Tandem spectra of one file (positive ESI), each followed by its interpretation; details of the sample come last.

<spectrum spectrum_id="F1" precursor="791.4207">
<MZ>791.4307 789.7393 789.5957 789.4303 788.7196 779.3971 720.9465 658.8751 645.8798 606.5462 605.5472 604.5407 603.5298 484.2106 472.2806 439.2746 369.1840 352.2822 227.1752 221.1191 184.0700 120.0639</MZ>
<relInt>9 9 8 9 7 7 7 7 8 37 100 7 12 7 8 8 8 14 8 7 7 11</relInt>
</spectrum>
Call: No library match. No confident formula. Low-mass fragments fit 120.0639 C4H10NO3+. Eluted at 5.1 min.

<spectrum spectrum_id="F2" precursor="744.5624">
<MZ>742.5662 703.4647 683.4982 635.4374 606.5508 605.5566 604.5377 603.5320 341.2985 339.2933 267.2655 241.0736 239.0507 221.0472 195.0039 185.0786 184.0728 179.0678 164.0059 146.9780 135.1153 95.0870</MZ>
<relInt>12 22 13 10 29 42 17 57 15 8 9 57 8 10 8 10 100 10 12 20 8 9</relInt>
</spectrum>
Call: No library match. No confident formula. Low-mass fragments fit 135.1153 C10H15+. Eluted at 12.8 min.

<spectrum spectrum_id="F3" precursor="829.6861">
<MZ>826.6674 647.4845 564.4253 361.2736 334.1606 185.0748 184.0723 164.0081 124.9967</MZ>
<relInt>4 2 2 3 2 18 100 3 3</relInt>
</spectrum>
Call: Likely the lipid PC O-40:2 (C48H94NO7P, [M+H]+). What was isolated is the M+1 isotope of that ion. Estimated probability 0.78. Eluted at 11.3 min.

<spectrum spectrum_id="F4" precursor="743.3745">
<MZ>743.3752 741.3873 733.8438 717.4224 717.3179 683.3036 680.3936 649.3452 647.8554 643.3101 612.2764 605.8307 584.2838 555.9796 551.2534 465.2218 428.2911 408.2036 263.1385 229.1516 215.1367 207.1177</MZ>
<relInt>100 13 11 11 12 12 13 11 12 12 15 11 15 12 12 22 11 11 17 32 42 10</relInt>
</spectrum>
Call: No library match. No confident formula. Eluted at 4.4 min.

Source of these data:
Sample origin: Homo sapiens
Instrument: maXis
Study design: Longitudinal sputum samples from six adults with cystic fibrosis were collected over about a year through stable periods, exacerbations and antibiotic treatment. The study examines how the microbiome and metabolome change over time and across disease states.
This injection: method: Bruker maXis Impact II, C18 reversed-phase LC-MS/MS; clinical group: cystic fibrosis; extract: ethyl acetate and methanol; material: sputum
Data set: Longitudinal CF Sputum Samples
